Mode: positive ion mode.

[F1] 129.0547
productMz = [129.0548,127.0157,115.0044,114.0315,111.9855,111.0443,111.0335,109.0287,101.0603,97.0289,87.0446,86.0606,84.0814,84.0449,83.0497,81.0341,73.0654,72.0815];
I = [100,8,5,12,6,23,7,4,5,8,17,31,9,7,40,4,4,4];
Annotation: Neutral losses: H2O to 111.0443, CH4O to 97.0289, C2H2O to 87.0446, CH2O2 to 83.0497. Fragments with one fitting formula: 111.0443 C6H7O2+, 101.0603 C5H9O2+, 97.0289 C5H5O2+, 87.0446 C4H7O2+, 84.0449 C4H6NO+, 83.0497 C5H7O+, 81.0341 C5H5O+. Commonly read as 84.0449 (glutamate or glutamine fragment), though other structures fit. No confident formula. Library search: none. Observed at 4.2 min.

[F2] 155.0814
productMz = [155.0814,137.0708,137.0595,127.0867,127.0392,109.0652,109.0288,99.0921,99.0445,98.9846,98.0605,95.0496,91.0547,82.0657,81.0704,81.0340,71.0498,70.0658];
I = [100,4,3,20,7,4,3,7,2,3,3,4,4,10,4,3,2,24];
annotation = ["precursor","C7H9N2O+ (H2O lost)","","C6H11N2O+ (CO lost)","","","C6H5O2+ (CH6N2 lost)","C5H11N2+ (C2O2 lost)","C5H7O2+ (C2H4N2 lost)","","C5H8NO+ (C2H3NO lost)","C6H7O+ (CH4N2O lost)","","C5H8N+ (C2H3NO2 lost)","C6H9+ (CH2N2O2 lost)","C5H5O+ (C2H6N2O lost)","C4H7O+ (C3H4N2O lost)","C4H8N+ (C3H3NO2 lost)"]
Annotation: [M+H]+ of C7H10N2O2; probably Cyclo-prolylglycine, O=C1NCC(=O)N2CCCC12 or a near isomer. Observed at 4.0 min.
Ranked candidates for C7H10N2O2 [M+H]+: Cyclo-prolylglycine, O=C1NCC(=O)N2CCCC12, p=0.46 | 3-propylidenepiperazine-2,5-dione, CCC=C1NC(=O)CNC1=O, p=0.04 | not listed, p=0.50

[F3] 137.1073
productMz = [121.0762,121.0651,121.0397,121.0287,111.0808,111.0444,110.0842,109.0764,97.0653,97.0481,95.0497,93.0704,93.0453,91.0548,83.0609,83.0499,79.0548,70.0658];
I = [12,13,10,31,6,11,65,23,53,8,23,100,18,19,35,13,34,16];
annotation = ["C7H9N2+ (CH4 lost)","","","","","","","C6H9N2+ (C2H4 lost)","","","","C7H9+ (CH4N2 lost)","C5H5N2+ (C3H8 lost)","C7H7+ (CH6N2 lost)","C4H7N2+ (C4H6 lost)","","C6H7+ (C2H6N2 lost)","C4H8N+ (C4H5N lost)"]
Annotation: Best ion formula, uncertain: C8H13N2+. Possibly formed in the source. Observed at 4.1 min.

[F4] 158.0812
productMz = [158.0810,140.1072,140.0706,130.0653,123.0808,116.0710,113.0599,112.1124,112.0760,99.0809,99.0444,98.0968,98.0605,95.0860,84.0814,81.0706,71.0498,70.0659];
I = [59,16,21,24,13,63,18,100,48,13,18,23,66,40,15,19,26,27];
annotation = ["precursor","","C7H10NO2+ (H2O lost)","","","C5H10NO2+ (C2H2O lost)","C6H9O2+ (CH3NO lost)","","C6H10NO+ (CH2O2 lost)","C6H11O+ (CHNO2 lost)","C5H7O2+ (C2H5NO lost)","","C5H8NO+ (C2H4O2 lost)","","C5H10N+ (C2H2O3 lost)","C6H9+ (CH3NO3 lost)","C4H7O+ (C3H5NO2 lost)","C4H8N+ (C3H4O3 lost)"]
Annotation: Likely formula C7H11NO3 ([M+H]+, ion C7H12NO3+). Observed at 4.0 min.

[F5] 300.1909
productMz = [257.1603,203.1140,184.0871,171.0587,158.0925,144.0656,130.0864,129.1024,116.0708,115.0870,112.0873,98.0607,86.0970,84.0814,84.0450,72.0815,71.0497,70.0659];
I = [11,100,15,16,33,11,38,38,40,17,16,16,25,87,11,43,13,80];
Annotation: Fragments with one fitting formula: 158.0925 C6H12N3O2+, 144.0656 C6H10NO3+, 130.0864 C6H12NO2+, 129.1024 C6H13N2O+, 116.0708 C5H10NO2+, 115.0870 C5H11N2O+, 112.0873 C5H10N3+, 98.0607 C5H8NO+, 86.0970 C5H12N+, 84.0814 C5H10N+, 84.0450 C4H6NO+, 71.0497 C4H7O+. Commonly read as 86.0970 (leucine or isoleucine immonium), 84.0814 (lysine or pipecolate immonium), though other structures fit. No confident formula. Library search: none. Observed at 4.2 min.

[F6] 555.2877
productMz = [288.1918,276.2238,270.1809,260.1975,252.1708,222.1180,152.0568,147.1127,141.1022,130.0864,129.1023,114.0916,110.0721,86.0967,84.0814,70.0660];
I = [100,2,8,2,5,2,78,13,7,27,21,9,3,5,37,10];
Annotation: Fragments with one fitting formula: 147.1127 C6H15N2O2+, 141.1022 C7H13N2O+, 130.0864 C6H12NO2+, 129.1023 C6H13N2O+, 114.0916 C6H12NO+, 84.0814 C5H10N+. Commonly read as 84.0814 (lysine or pipecolate immonium), though other structures fit. No confident formula. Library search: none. Observed at 4.1 min.

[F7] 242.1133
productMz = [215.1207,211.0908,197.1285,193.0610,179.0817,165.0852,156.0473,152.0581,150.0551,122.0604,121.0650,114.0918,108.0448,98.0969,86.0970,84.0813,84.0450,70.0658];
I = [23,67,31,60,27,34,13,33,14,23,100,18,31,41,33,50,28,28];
annotation = ["","","","C9H9N2O3+ (CH7NO lost)","C9H11N2O2+ (CH5NO2 lost)","","","C7H8N2O2+•","C8H8NO2+ (C2H8N2O2 lost)","C7H8NO+","C8H9O+","C6H12NO+","C6H6NO+","C6H12N+","C5H12N+","C5H10N+","C4H6NO+","C4H8N+"]
Annotation: Best ion formula, uncertain: C10H16N3O4+. Observed at 4.2 min.

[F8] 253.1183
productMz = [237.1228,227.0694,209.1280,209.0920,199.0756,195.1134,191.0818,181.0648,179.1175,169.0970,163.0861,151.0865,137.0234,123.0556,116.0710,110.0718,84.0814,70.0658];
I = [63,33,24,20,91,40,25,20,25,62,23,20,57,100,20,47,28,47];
annotation = ["","","C11H17N2O2+ (CO2 lost)","C10H13N2O3+ (C2H4O lost)","","C10H15N2O2+ (C2H2O2 lost)","C10H11N2O2+ (C2H6O2 lost)","","C10H15N2O+ (C2H2O3 lost)","C8H13N2O2+ (C4H4O2 lost)","C9H11N2O+ (C3H6O3 lost)","C8H11N2O+","C7H5O3+","C6H7N2O+","C5H10NO2+","","C5H10N+","C4H8N+"]
Annotation: Best ion formula, uncertain: C12H17N2O4+. Observed at 4.2 min.

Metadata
Sample origin: Streptomyces cattleya
Acquired on: Q Exactive
Sample metadata: medium: R5A; genotype: wild type; extract: methanol
Data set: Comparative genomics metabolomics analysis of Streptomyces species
